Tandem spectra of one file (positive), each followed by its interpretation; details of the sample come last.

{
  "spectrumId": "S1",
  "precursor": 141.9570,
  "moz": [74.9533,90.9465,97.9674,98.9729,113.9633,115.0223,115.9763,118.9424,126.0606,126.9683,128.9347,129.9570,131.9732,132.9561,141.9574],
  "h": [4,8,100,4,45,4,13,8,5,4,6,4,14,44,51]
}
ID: Reads as inorganic or metal-containing ion. Eluted at 14.2 min.

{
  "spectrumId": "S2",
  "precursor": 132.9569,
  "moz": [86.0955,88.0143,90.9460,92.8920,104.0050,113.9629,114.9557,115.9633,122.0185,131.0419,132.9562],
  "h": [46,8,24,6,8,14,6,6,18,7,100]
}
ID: Probably not a sample metabolite as such: iron adduct ion, FeC2H5O3+. Eluted at 14.3 min.

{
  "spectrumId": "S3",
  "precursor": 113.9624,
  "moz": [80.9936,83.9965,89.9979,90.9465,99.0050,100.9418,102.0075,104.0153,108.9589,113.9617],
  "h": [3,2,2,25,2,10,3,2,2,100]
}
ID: Reads as inorganic or metal-containing ion. Eluted at 14.1 min.

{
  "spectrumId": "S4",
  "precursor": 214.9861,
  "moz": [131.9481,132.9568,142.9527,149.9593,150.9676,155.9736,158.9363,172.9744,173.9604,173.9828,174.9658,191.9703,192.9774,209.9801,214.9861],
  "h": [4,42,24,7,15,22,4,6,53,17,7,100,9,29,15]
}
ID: Reads as inorganic or metal-containing ion. Eluted at 14.1 min.

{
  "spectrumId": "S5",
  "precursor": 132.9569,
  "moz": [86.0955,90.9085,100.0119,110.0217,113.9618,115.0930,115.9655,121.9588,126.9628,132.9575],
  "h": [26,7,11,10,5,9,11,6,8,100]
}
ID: Probably not a sample metabolite as such: iron adduct ion, FeC2H5O3+. A better scan would help confirm this. Eluted at 14.2 min.

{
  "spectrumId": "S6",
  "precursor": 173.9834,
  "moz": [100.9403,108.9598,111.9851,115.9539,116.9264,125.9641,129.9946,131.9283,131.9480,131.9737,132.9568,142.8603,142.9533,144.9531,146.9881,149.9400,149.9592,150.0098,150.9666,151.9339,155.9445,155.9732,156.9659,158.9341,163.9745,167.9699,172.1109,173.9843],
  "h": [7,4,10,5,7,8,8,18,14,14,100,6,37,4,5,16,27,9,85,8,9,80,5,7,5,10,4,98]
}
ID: Reads as inorganic or metal-containing ion. Eluted at 14.3 min.

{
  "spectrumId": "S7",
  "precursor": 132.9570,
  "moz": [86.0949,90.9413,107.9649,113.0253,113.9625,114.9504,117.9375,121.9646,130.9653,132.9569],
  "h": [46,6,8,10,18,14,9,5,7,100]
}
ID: Probably not a sample metabolite as such: iron adduct ion, FeC2H5O3+. A better scan would help confirm this. Eluted at 14.3 min.

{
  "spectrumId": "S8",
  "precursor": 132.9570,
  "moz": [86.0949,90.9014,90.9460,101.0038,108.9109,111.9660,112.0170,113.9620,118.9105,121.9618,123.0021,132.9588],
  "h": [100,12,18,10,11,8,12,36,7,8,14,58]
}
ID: Probably not a sample metabolite as such: iron adduct ion, FeC2H5O3+. Eluted at 14.2 min.

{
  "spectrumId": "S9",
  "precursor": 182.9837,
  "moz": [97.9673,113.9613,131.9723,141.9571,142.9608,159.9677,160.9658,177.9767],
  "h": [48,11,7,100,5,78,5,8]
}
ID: Reads as inorganic or metal-containing ion. Eluted at 14.2 min.

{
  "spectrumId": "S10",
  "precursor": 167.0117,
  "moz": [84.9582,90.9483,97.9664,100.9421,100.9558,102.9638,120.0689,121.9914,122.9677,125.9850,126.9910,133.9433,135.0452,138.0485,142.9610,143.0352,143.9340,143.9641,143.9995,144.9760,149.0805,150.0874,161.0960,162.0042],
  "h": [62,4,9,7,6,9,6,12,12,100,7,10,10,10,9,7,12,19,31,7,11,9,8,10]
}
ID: Reads as inorganic or metal-containing ion. A better scan would help confirm this. Eluted at 14.1 min.

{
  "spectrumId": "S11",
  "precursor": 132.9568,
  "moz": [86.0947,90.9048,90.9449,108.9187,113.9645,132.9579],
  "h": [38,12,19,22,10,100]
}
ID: Reads as inorganic or metal-containing ion. Eluted at 14.2 min.

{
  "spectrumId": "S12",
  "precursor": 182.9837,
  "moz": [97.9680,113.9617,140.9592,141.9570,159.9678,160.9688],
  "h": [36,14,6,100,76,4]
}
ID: Reads as inorganic or metal-containing ion. Eluted at 14.2 min.

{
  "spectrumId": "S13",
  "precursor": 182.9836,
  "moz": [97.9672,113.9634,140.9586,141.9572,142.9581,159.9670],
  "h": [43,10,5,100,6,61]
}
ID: Reads as inorganic or metal-containing ion. Eluted at 14.2 min.

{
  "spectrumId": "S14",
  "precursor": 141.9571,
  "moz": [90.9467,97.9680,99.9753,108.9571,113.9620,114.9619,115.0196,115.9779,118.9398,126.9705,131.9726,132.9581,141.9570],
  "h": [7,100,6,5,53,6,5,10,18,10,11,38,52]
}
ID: Reads as inorganic or metal-containing ion. Eluted at 14.1 min.

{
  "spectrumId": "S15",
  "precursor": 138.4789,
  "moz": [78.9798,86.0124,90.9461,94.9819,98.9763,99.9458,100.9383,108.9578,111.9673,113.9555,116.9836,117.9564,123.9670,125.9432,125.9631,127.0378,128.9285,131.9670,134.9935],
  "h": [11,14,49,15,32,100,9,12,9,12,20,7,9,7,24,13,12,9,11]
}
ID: Reads as inorganic or metal-containing ion. A better scan would help confirm this. Eluted at 14.1 min.

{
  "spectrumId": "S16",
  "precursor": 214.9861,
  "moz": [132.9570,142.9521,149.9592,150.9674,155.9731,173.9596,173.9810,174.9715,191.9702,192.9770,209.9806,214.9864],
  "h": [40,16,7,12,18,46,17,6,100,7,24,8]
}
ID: Reads as inorganic or metal-containing ion. Eluted at 14.1 min.

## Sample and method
Organism: Mus musculus
MS platform: Bruker impact HD (Q-TOF)
Study design: Maternal and fetal metabolites of pregnant mice at embryonic day 16.5 were profiled by LC-MS.
This injection: time: embryonic day 16.5
Title: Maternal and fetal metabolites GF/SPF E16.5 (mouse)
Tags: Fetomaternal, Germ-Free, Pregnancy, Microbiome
